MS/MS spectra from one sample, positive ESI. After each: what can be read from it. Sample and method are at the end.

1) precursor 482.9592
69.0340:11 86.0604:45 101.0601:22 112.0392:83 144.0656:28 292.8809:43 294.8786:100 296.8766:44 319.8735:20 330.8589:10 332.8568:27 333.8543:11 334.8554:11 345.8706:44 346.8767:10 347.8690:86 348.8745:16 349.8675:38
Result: Likely inorganic or metal-containing ion. Retention time: 429 s.

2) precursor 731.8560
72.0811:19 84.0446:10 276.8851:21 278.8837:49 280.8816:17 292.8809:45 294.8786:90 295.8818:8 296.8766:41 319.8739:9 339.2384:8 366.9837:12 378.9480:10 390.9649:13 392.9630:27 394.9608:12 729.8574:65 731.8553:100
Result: Small ions: 84.0446 C4H6NO+, 72.0811 C4H10N+. Formula: undetermined. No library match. Retention time: 428 s.

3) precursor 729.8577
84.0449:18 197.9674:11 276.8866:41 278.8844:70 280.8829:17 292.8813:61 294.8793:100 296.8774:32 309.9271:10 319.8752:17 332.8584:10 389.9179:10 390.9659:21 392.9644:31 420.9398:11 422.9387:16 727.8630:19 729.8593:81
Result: Small ions: 84.0449 C4H6NO+. Commonly read as 84.0449 (glutamate or glutamine fragment), though other structures fit. Formula: undetermined. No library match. Retention time: 433 s.

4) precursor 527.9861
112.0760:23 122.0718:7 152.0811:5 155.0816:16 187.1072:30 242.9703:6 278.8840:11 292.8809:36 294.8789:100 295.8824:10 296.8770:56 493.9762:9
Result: Likely inorganic or metal-containing ion. Retention time: 438 s.

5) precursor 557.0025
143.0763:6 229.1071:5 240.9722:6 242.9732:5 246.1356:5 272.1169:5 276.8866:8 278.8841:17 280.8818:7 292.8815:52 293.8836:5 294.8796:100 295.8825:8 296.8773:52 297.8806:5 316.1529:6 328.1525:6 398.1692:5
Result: Likely inorganic or metal-containing ion. Retention time: 435 s.

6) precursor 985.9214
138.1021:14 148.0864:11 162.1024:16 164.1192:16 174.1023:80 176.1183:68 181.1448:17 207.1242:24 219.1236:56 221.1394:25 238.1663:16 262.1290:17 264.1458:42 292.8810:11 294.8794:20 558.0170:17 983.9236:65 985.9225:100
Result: Small ions: 174.1023 C10H12N3+, 162.1024 C9H12N3+, 148.0864 C8H10N3+, 138.1021 C7H12N3+. Formula: undetermined. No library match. Retention time: 442 s.

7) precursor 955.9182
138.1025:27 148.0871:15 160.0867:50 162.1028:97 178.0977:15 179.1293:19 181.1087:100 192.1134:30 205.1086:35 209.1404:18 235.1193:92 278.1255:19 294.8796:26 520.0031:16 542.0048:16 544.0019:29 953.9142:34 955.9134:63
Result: Small ions: 162.1028 C9H12N3+, 160.0867 C9H10N3+, 148.0871 C8H10N3+, 138.1025 C7H12N3+. Formula: undetermined. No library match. Retention time: 450 s.

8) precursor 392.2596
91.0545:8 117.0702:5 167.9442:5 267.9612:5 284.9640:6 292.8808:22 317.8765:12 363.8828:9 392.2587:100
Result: The ion is C26H34NO2+. A better scan would help confirm this. Retention time: 439 s.

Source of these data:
Organism or sample type: Aplysina (sponge)
Preparation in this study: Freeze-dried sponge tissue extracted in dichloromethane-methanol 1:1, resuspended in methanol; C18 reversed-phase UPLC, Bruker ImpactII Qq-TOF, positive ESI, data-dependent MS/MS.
Extract: dichloromethane-methanol (1:1)
Method: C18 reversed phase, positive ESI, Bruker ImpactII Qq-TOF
Material: frozen sponge tissue
Data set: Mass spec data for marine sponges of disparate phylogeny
